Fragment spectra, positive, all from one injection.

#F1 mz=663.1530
- 185.0421/12 (C6H10NaO5+)
- 339.0469/29 (C16H12NaO7+)
- 501.1004/100 (C22H22NaO12+ loss of C6H10O5)
- 663.1524/99 (precursor)
Result: Ion C28H32NaO17+, likely [M+Na]+ of C28H32O17; structure open. Likely class: Flavonoids. RT 244 s.
Possible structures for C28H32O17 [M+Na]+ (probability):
- Isorhamnetin-3,7-di-O-glucoside, COc1cc(-c2oc3cc(OC4OC(CO)C(O)C(O)C4O)cc(O)c3c(=O)c2OC2OC(CO)C(O)C(O)C2O)ccc1O, p=18%
- COc1cc(-c2oc3cc(O)cc(O)c3c(=O)c2OC2OC(CO)C(O)C(O)C2O)ccc1OC1OC(CO)C(O)C(O)C1O, p=10%
- none of these, p=72%

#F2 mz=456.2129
- 254.1183/5 (C16H16NO2+)
- 269.1281/15 (C16H17N2O2+ loss of C8H13NO4)
- 298.1063/7 (C17H16NO4+ loss of C7H14N2O2)
- 315.1337/100 (C17H19N2O4+ loss of C7H11NO2)
- 383.1945/6
- 393.1797/4 (C23H25N2O4+ loss of CH5NO2)
- 411.1916/4 (C23H27N2O5+ loss of CH3NO)
- 428.2180/29 (C23H30N3O5+ loss of CO)
- 439.1893/7
- 456.2137/7 (precursor)
Result: Tentatively Renieramide, CC(C)CC1NC(=O)C(N)Cc2ccc(O)c(c2)Oc2ccc(cc2)CC(C(=O)O)NC1=O or a related isomer (C24H29N3O6, [M+H]+). Likely class: Carboxylic acids and derivatives. RT 246 s.
Possible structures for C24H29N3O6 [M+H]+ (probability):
- Renieramide, CC(C)CC1NC(=O)C(N)Cc2ccc(O)c(c2)Oc2ccc(cc2)CC(C(=O)O)NC1=O, p=53%
- none of these, p=47%

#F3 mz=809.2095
- 331.0999/43 (C12H20NaO9+)
- 339.0468/23 (C16H12NaO7+)
- 485.1067/4 (C22H22NaO11+)
- 501.1006/37 (C22H22NaO12+)
- 647.1574/100 (C28H32NaO16+ loss of C6H10O5)
- 809.2096/100 (precursor)
Result: Tentatively COc1ccc(-c2oc3cc(OC4OC(CO)C(O)C(O)C4O)cc(O)c3c(=O)c2OC2OC(COC3OC(C)C(O)C(O)C3O)C(O)C(O)C2O)cc1O or a related isomer (C34H42O21, [M+Na]+). Likely class: Flavonoids. RT 236 s.
Possible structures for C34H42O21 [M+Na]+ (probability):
- COc1ccc(-c2oc3cc(OC4OC(CO)C(O)C(O)C4O)cc(O)c3c(=O)c2OC2OC(COC3OC(C)C(O)C(O)C3O)C(O)C(O)C2O)cc1O, p=24%
- COc1cc(-c2oc3cc(OC4OC(CO)C(O)C(O)C4O)cc(O)c3c(=O)c2OC2OC(COC3OC(C)C(O)C(O)C3O)C(O)C(O)C2O)ccc1O, p=15%
- COc1cc(-c2oc3cc(OC4OC(COC5OC(C)C(O)C(O)C5O)C(O)C(O)C4O)cc(O)c3c(=O)c2OC2OC(CO)C(O)C(O)C2O)ccc1O, p=11%
- none of these, p=50%

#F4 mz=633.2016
- 147.0440/100 (C9H7O2+)
- 165.0546/10 (C9H9O3+)
- 291.0860/11 (C15H15O6+)
- 309.0966/14 (C15H17O7+)
Result: Tentative composition C27H37O17+. RT 271 s.

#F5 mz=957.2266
- 147.0437/4 (C9H7O2+)
- 303.0496/14 (C15H11O7+)
- 493.1299/11
- 655.1840/100
- 957.2265/47 (precursor)
Result: Ion C42H46NaO24+, likely [M+Na]+ of C42H46O24; structure open. RT 262 s.
Possible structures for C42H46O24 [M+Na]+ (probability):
- O=C(C=Cc1ccc(O)cc1)OCC1OC(OC2C(OC3C(Oc4c(-c5ccc(O)c(O)c5)oc5cc(O)cc(O)c5c4=O)OC(CO)C(O)C3O)OC(CO)C(O)C2O)C(O)C(O)C1O, p=19%
- none of these, p=81%

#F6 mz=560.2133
- 67.0186/5 (C4H3O+)
- 70.0658/100 (C4H8N+)
- 93.0543/6 (C3H9O3+)
- 109.0291/7 (C6H5O2+)
- 110.0605/7 (C6H8NO+)
- 112.0761/5 (C6H10NO+)
- 127.0384/10 (C6H7O3+)
- 128.0708/18 (C6H10NO2+)
- 130.0862/32 (C6H12NO2+)
- 187.0600/9 (C8H11O5+)
- 256.1181/33 (C12H18NO5+)
- 274.1283/89 (C12H20NO6+)
- 287.0555/16 (C15H11O6+)
- 336.3121/7
- 336.3460/12
- 560.2200/30
Result: Tentative composition C28H34NO11+. RT 266 s.

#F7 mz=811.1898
- 347.0945/13 (C12H20NaO10+)
- 491.1363/4 (C18H28NaO14+)
- 509.1474/100
- 811.1901/26 (precursor)
Result: Tentative composition C33H40NaO22+. This scan alone may not settle the call. RT 243 s.
Possible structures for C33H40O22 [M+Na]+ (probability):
- O=c1c(O)c(-c2ccc(O)c(O)c2)oc2cc(OC3OC(CO)C(OC4OC(CO)C(OC5OC(CO)C(O)C(O)C5O)C(O)C4O)C(O)C3O)cc(O)c12, p=7%
- O=c1c(OC2OC(COC3OC(CO)C(O)C(O)C3O)C(O)C(O)C2OC2OC(CO)C(O)C(O)C2O)c(-c2ccc(O)c(O)c2)oc2cc(O)cc(O)c12, p=3%
- none of these, p=90%

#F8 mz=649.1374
- 144.0808/9
- 217.0970/14
- 347.0947/100 (C12H20NaO10+)
- 487.0816/4
- 649.1371/64 (precursor)
Result: [M+Na]+ of C27H30O17; probably Quercetin 3-O-sophoroside, O=c1c(OC2OC(CO)C(O)C(O)C2OC2OC(CO)C(O)C(O)C2O)c(-c2ccc(O)c(O)c2)oc2cc(O)cc(O)c12 or a near isomer. Likely class: Flavonoids. RT 233 s.

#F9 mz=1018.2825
- 147.0440/100 (C9H7O2+)
- 165.0546/12 (C9H9O3+)
- 291.0853/10 (C15H15O6+)
- 309.0969/21 (C15H17O7+)
- 341.0658/4 (C18H13O7+)
- 369.0598/13 (C19H13O8+)
- 386.0871/40 (C19H16NO8+)
Result: Tentative composition C46H52NO25+. RT 251 s.

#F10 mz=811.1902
- 347.0950/11 (C12H20NaO10+)
- 509.1476/100 (C18H30NaO15+)
- 811.1893/28 (precursor)
Result: Tentative composition C33H40NaO22+. Likely class: Flavonoids. RT 239 s.

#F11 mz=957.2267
- 147.0439/4 (C9H7O2+)
- 303.0489/10
- 493.1291/10 (C30H21O7+)
- 655.1841/100
- 747.6103/5
- 957.2269/43 (precursor)
Result: Ion C42H46NaO24+, likely [M+Na]+ of C42H46O24; structure open. RT 258 s.
Possible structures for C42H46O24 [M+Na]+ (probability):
- O=C(C=Cc1ccc(O)cc1)OCC1OC(OC2C(OC3C(Oc4c(-c5ccc(O)c(O)c5)oc5cc(O)cc(O)c5c4=O)OC(CO)C(O)C3O)OC(CO)C(O)C2O)C(O)C(O)C1O, p=19%
- none of these, p=81%

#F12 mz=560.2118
- 70.0658/100 (C4H8N+)
- 109.0287/8 (C6H5O2+)
- 110.0604/6 (C6H8NO+)
- 112.0760/8 (C6H10NO+)
- 127.0389/10 (C6H7O3+)
- 128.0706/19 (C6H10NO2+)
- 130.0864/35 (C6H12NO2+)
- 187.0594/5 (C8H11O5+)
- 238.1071/12 (C12H16NO4+)
- 256.1174/34 (C12H18NO5+)
- 274.1281/93 (C12H20NO6+)
- 380.2230/4 (C24H30NO3+ loss of C4H4O8)
- 560.2123/84 (precursor)
Result: Tentative composition C28H34NO11+. RT 270 s.

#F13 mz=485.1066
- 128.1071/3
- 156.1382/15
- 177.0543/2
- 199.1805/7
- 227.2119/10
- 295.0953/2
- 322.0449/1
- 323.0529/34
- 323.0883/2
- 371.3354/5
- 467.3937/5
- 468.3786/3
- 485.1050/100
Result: Tentative composition C22H22NaO11+. This scan alone may not settle the call. RT 284 s.

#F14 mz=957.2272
- 147.0441/5 (C9H7O2+)
- 303.0504/11 (C15H11O7+)
- 493.1329/8
- 655.1835/100
- 957.2266/40 (precursor)
Result: Ion C42H46NaO24+, likely [M+Na]+ of C42H46O24; structure open. RT 256 s.
Possible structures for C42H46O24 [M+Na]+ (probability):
- O=C(C=Cc1ccc(O)cc1)OCC1OC(OC2C(OC3C(Oc4c(-c5ccc(O)c(O)c5)oc5cc(O)cc(O)c5c4=O)OC(CO)C(O)C3O)OC(CO)C(O)C2O)C(O)C(O)C1O, p=19%
- none of these, p=81%

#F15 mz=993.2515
- 147.0438/7 (C9H7O2+)
- 301.0709/4 (C16H13O6+)
- 303.0518/7
- 315.0495/4 (C16H11O7+)
- 355.0808/13 (C19H15O7+)
- 381.0604/94 (C20H13O8+)
- 489.0836/8 (C26H17O10+)
- 507.0923/100 (C26H19O11+)
- 633.1214/7 (C32H25O14+)
Result: Tentative composition C44H49O26+. This ion alone may not settle the call. RT 250 s.

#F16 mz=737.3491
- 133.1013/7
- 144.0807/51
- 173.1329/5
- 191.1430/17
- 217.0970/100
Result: Low-mass fragments fit 144.0807 C10H10N+, 133.1013 C10H13+. Candidate ion formulas, none certain: C36H53N2O14+ (score 0.15, explains 96%). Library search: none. RT 233 s.

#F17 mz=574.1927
- 70.0658/47 (C4H8N+)
- 128.0708/8 (C6H10NO2+)
- 130.0862/21 (C6H12NO2+)
- 133.0500/4 (C5H9O4+)
- 238.1074/4 (C12H16NO4+)
- 256.1183/24 (C12H18NO5+)
- 274.1282/66 (C12H20NO6+)
- 301.0359/5 (C15H9O7+)
- 301.0705/100 (C16H13O6+)
- 336.3504/9
- 574.1891/52 (precursor)
Result: Tentative composition C28H32NO12+. This scan alone may not settle the call. RT 238 s.

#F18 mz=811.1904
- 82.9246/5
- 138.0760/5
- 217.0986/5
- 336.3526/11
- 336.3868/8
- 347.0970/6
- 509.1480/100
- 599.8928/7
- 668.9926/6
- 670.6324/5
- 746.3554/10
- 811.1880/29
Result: Tentative composition C33H40NaO22+. Likely class: Flavonoids. RT 232 s.
Possible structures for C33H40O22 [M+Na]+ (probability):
- O=c1c(O)c(-c2ccc(O)c(O)c2)oc2cc(OC3OC(CO)C(OC4OC(CO)C(OC5OC(CO)C(O)C(O)C5O)C(O)C4O)C(O)C3O)cc(O)c12, p=11%
- O=c1c(OC2OC(COC3OC(CO)C(O)C(O)C3O)C(O)C(O)C2OC2OC(CO)C(O)C(O)C2O)c(-c2ccc(O)c(O)c2)oc2cc(O)cc(O)c12, p=4%
- none of these, p=85%

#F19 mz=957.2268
- 287.0546/4 (C15H11O6+)
- 303.0497/10 (C15H11O7+)
- 331.0787/4 (C15H16NaO7+)
- 493.1306/11
- 655.1840/100
- 957.2243/38 (precursor)
Result: Ion C42H46NaO24+, likely [M+Na]+ of C42H46O24; structure open. RT 260 s.
Possible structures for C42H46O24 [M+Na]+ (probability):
- O=C(C=Cc1ccc(O)cc1)OCC1OC(OC2C(OC3C(Oc4c(-c5ccc(O)c(O)c5)oc5cc(O)cc(O)c5c4=O)OC(CO)C(O)C3O)OC(CO)C(O)C2O)C(O)C(O)C1O, p=19%
- none of these, p=81%

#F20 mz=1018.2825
- 85.0290/4 (C4H5O2+)
- 147.0440/32 (C9H7O2+)
- 303.0476/6
- 341.0651/22 (C18H13O7+)
- 368.0770/6 (C19H14NO7+)
- 369.0603/73 (C19H13O8+)
- 386.0869/100 (C19H16NO8+)
Result: Tentative composition C46H52NO25+. This ion alone may not settle the call. RT 264 s.

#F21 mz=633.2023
- 147.0440/100 (C9H7O2+)
- 165.0546/8 (C9H9O3+)
- 291.0862/12 (C15H15O6+)
- 309.0970/12 (C15H17O7+)
Result: Tentative composition C27H37O17+. RT 280 s.

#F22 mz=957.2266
- 147.0436/5 (C9H7O2+)
- 287.0544/11
- 303.0491/23
- 493.1299/10
- 655.1837/100
- 957.2247/41 (precursor)
Result: Ion C42H46NaO24+, likely [M+Na]+ of C42H46O24; structure open. RT 273 s.
Possible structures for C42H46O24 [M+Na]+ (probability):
- O=C(C=Cc1ccc(O)cc1)OCC1OC(OC2C(OC3C(Oc4c(-c5ccc(O)c(O)c5)oc5cc(O)cc(O)c5c4=O)OC(CO)C(O)C3O)OC(CO)C(O)C2O)C(O)C(O)C1O, p=19%
- none of these, p=81%

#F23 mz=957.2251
- 147.0438/8 (C9H7O2+)
- 287.0555/9 (C15H11O6+)
- 303.0490/22
- 372.3214/4
- 493.1312/10
- 587.5286/4
- 650.1937/5
- 655.1837/100
- 957.2280/43 (precursor)
Result: Ion C42H46NaO24+, likely [M+Na]+ of C42H46O24; structure open. RT 263 s.
Possible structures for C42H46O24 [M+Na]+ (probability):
- O=C(C=Cc1ccc(O)cc1)OCC1OC(OC2C(OC3C(Oc4c(-c5ccc(O)c(O)c5)oc5cc(O)cc(O)c5c4=O)OC(CO)C(O)C3O)OC(CO)C(O)C2O)C(O)C(O)C1O, p=19%
- none of these, p=81%

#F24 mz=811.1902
- 347.0943/11 (C12H20NaO10+)
- 509.1478/100 (C18H30NaO15+)
- 811.1884/30 (precursor)
Result: Tentative composition C33H40NaO22+. Likely class: Flavonoids. RT 230 s.
Possible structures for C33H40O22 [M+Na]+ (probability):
- O=c1c(OC2OC(COC3OC(CO)C(O)C(O)C3O)C(O)C(O)C2OC2OC(CO)C(O)C(O)C2O)c(-c2ccc(O)c(O)c2)oc2cc(O)cc(O)c12, p=12%
- O=c1c(O)c(-c2ccc(O)c(O)c2)oc2cc(OC3OC(CO)C(OC4OC(CO)C(OC5OC(CO)C(O)C(O)C5O)C(O)C4O)C(O)C3O)cc(O)c12, p=6%
- none of these, p=82%

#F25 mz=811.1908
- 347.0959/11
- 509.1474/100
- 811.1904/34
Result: Tentative composition C33H40NaO22+. Likely class: Flavonoids. RT 239 s.

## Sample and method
Species: Lathyrus oleraceus
Mass spectrometer: Orbitrap Fusion
Sample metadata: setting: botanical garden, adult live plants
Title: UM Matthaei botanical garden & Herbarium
